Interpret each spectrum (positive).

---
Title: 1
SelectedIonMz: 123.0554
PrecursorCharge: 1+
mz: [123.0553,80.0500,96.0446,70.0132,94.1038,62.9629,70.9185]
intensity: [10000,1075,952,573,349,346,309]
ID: Tentatively Nicotinamide, NC(=O)c1cccnc1 (C6H6N2O, [M+H]+). Eluted at 0.8 min.
Candidates for C6H6N2O [M+H]+, with the chance of each: 55% Nicotinamide, NC(=O)c1cccnc1 | 34% Isonicotinamide, NC(=O)c1ccncc1 | 11% none of these

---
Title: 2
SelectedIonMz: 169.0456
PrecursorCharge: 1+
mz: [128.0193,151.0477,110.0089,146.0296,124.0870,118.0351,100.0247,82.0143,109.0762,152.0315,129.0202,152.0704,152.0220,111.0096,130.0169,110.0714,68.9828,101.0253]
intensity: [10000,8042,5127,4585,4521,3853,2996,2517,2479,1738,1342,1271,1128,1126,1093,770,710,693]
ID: Probably not a sample metabolite as such: magnesium adduct ion, MgC5H9N2O3+. This scan alone may not settle the call. Eluted at 0.2 min.

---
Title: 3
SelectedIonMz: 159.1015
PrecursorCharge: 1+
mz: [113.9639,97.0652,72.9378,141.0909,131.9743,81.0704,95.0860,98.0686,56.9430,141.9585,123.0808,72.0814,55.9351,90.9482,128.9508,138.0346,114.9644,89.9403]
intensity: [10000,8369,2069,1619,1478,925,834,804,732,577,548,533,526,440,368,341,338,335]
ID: Peaks explained: 141.0909 C8H13O2+, 123.0808 C8H11O+, 97.0652 C6H9O+, 95.0860 C7H11+, 81.0704 C6H9+. C8H15O3+; most likely C8H14O3 as [M+H]+. No structure assigned. Much of the strong signal is not assigned to this ion. Eluted at 0.7 min.

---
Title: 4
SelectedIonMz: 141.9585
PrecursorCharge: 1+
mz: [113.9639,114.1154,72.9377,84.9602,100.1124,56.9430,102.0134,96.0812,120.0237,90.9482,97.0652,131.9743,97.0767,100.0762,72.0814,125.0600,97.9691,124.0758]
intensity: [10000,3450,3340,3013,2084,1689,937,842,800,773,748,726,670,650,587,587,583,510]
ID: Reads as inorganic or metal-containing ion. Eluted at 0.5 min.

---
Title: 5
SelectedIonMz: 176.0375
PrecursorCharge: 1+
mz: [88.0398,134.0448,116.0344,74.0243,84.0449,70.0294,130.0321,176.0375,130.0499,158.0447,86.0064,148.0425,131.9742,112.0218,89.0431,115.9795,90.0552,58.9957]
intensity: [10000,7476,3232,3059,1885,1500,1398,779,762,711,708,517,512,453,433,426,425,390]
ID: Main product ions: 130.0321 C5H8NOS+, 116.0344 C4H6NO3+, 88.0398 C3H6NO2+, 84.0449 C4H6NO+, 74.0243 C2H4NO2+, 70.0294 C3H4NO+. Best ion formula, uncertain: C6H10NO3S+. Class: Carboxylic acids and derivatives. Eluted at 0.4 min.

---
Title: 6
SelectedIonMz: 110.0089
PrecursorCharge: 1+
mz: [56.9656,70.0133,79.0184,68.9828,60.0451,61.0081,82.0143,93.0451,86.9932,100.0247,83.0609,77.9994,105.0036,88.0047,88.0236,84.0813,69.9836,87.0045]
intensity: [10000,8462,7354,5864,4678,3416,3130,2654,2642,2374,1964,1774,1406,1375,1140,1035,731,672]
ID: Probably not a sample metabolite as such: magnesium adduct ion, MgC3H4NO2+. This scan alone may not settle the call. Eluted at 0.2 min.

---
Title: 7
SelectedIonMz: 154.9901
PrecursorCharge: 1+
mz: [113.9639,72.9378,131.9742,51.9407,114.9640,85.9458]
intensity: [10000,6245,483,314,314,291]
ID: Reads as inorganic or metal-containing ion. Eluted at 0.1 min.

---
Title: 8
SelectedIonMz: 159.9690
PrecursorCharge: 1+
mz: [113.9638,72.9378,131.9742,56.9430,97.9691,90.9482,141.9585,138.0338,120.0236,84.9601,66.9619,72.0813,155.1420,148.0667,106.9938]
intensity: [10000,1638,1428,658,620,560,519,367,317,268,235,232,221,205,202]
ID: Reads as inorganic or metal-containing ion. Eluted at 0.8 min.

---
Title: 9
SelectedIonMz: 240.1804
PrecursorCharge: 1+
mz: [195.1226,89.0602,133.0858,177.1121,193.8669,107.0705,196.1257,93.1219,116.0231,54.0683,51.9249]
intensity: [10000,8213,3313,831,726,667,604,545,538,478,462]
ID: Fragments: 195.1226 C8H19O5+, 177.1121 C8H17O4+, 107.0705 C4H11O3+, 89.0602 C4H9O2+. Likely 3,6,9,12-Tetraoxatetradecan-1-ol, CCOCCOCCOCCOCCO (C10H22O5, [M+NH4]+). Class: Organooxygen compounds. Eluted at 0.5 min.
Candidates for C10H22O5 [M+NH4]+, with the chance of each: 72% 3,6,9,12-Tetraoxatetradecan-1-ol, CCOCCOCCOCCOCCO | 28% none of these

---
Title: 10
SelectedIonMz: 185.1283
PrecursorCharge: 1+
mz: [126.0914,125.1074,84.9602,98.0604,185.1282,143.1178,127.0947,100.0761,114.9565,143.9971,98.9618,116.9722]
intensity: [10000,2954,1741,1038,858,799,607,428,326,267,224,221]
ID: Fragment formulas: 143.1178 C7H15N2O+, 126.0914 C7H12NO+, 125.1074 C7H13N2+, 100.0761 C5H10NO+, 98.0604 C5H8NO+. C9H17N2O2+; most likely C9H16N2O2 as [M+H]+. No structure assigned. Eluted at 0.7 min.
Candidates for C9H16N2O2 [M+H]+, with the chance of each: 51% N-[3-(2-oxopyrrolidin-1-yl)propyl]acetamide, CC(=O)NCCCN1CCCC1=O | 49% none of these

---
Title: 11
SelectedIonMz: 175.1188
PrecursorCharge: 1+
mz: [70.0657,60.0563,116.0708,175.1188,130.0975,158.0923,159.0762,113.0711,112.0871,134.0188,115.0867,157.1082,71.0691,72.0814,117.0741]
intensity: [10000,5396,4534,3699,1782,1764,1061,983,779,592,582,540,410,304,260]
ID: Main product ions: 158.0923 C6H12N3O2+, 130.0975 C5H12N3O+, 116.0708 C5H10NO2+, 113.0711 C5H9N2O+, 112.0871 C5H10N3+, 70.0657 C4H8N+. Tentatively Arginine, NC(N)=NCCCC(N)C(=O)O (C6H14N4O2, [M+H]+). Class: Carboxylic acids and derivatives. Eluted at 0.2 min.
Candidates for C6H14N4O2 [M+H]+, with the chance of each: 68% Arginine, NC(N)=NCCCC(N)C(=O)O | 32% none of these

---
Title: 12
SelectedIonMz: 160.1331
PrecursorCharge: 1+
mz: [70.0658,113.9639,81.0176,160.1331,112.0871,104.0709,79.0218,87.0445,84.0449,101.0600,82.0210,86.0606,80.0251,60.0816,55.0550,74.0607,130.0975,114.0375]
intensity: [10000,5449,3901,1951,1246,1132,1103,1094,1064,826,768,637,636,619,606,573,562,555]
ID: Fragments: 104.0709 C4H10NO2+, 101.0600 C5H9O2+, 87.0445 C4H7O2+, 86.0606 C4H8NO+, 84.0449 C4H6NO+, 70.0658 C4H8N+. Best ion formula, uncertain: C8H18NO2+. Eluted at 0.3 min.

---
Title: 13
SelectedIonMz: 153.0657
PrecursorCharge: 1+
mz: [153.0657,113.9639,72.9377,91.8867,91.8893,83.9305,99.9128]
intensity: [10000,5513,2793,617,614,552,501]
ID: C7H9N2O2+; most likely C7H8N2O2 as [M+H]+. No structure assigned. Eluted at 0.4 min.

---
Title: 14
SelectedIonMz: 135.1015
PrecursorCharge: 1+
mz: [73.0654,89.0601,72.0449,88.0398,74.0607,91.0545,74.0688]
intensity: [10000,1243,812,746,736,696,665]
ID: Assigned ions: 89.0601 C4H9O2+, 73.0654 C4H9O+. Likely 2-(2-Ethoxyethoxy)ethanol, CCOCCOCCO (C6H14O3, [M+H]+). Class: Organooxygen compounds. Eluted at 0.8 min.
Candidates for C6H14O3 [M+H]+, with the chance of each: 79% 2-(2-Ethoxyethoxy)ethanol, CCOCCOCCO | 21% none of these

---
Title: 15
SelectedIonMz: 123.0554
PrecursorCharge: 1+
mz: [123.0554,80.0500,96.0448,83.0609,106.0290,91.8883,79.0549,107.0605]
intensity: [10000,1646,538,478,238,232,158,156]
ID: Main product ions: 106.0290 C6H4NO+, 96.0448 C5H6NO+, 80.0500 C5H6N+. Likely Nicotinamide, NC(=O)c1cccnc1 (C6H6N2O, [M+H]+). Class: Pyridines and derivatives. Eluted at 0.5 min.
Candidates for C6H6N2O [M+H]+, with the chance of each: 82% Nicotinamide, NC(=O)c1cccnc1 | 18% none of these

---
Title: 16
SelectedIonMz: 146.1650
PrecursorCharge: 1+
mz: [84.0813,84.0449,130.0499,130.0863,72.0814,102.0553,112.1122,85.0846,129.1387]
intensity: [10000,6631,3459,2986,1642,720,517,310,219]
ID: The ion is C7H20N3+. Much of the strong signal is not assigned to this ion. Eluted at 0.2 min.

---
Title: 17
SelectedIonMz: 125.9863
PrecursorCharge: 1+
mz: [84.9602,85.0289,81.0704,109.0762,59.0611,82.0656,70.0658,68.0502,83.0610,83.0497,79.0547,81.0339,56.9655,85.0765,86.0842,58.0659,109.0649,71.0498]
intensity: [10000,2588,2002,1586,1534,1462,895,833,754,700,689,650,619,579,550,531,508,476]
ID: Not annotated. Eluted at 0.6 min.

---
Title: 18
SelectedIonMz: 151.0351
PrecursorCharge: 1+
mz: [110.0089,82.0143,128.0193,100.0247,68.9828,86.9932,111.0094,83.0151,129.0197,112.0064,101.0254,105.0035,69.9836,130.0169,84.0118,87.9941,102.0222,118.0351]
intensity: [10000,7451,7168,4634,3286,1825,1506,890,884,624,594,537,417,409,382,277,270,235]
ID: Probably not a sample metabolite as such: magnesium adduct ion, MgC5H7N2O2+. This scan alone may not settle the call. Eluted at 0.2 min.

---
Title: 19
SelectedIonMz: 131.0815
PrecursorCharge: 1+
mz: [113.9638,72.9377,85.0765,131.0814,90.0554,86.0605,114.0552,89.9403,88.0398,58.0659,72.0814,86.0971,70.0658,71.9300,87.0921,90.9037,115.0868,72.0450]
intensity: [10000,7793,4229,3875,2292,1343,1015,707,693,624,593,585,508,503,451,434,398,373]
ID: Fragment formulas: 90.0554 C3H8NO2+, 85.0765 C4H9N2+. C5H11N2O2+; most likely C5H10N2O2 as [M+H]+. No structure assigned. Much of the strong signal is not assigned to this ion. Eluted at 0.1 min.

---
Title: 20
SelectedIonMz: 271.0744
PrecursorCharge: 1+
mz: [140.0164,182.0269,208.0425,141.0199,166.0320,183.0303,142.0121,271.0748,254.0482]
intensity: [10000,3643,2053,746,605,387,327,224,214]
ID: Fragment formulas: 182.0269 C8H8NO2S+, 140.0164 C6H6NOS+. Likely 3-(Cystein-S-yl)paracetamol, CC(=O)Nc1ccc(O)c(SCC(N)C(=O)O)c1 (C11H14N2O4S, [M+H]+). Class: Carboxylic acids and derivatives. Eluted at 0.5 min.
Candidates for C11H14N2O4S [M+H]+, with the chance of each: 73% 3-(Cystein-S-yl)paracetamol, CC(=O)Nc1ccc(O)c(SCC(N)C(=O)O)c1 | 27% none of these

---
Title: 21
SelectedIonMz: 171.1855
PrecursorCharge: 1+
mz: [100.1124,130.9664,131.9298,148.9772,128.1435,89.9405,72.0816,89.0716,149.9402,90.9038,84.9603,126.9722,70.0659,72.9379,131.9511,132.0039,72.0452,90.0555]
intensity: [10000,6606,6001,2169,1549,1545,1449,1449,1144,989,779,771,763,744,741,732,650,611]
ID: Main product ions: 128.1435 C8H18N+, 100.1124 C6H14N+, 72.0816 C4H10N+, 70.0659 C4H8N+. C10H23N2+; most likely C10H22N2 as [M+H]+. No structure assigned. Much of the strong signal is not assigned to this ion. Eluted at 0.1 min.

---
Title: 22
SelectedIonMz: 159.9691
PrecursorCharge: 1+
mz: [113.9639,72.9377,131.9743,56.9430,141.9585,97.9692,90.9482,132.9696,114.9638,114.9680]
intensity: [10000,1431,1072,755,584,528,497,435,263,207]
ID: Reads as inorganic or metal-containing ion. Eluted at 0.1 min.

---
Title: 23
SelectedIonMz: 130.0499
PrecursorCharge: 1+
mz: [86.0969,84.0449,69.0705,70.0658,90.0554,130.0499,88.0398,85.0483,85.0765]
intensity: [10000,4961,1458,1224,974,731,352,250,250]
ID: The ion is C5H8NO3+. Possibly formed in the source. Much of the strong signal is not assigned to this ion. Eluted at 0.3 min.

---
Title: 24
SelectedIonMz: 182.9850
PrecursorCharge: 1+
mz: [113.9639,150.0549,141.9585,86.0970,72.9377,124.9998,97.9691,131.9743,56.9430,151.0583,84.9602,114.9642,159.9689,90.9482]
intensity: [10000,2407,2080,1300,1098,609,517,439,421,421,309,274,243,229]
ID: Reads as inorganic or metal-containing ion. Eluted at 0.4 min.

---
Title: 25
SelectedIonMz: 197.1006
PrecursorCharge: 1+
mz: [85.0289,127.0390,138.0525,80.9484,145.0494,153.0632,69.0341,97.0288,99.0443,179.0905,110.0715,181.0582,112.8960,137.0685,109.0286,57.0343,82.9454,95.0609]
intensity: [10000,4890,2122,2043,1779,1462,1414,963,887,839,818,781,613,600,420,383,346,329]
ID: Not annotated. Eluted at 0.2 min.

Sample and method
Sample origin: Homo sapiens
Instrument: Q Exactive
Study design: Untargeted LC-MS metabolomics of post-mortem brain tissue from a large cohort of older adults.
Material: brain tissue
Dataset: ROSMAP - U19-600 LCMS Metabolomics Sample Cohort
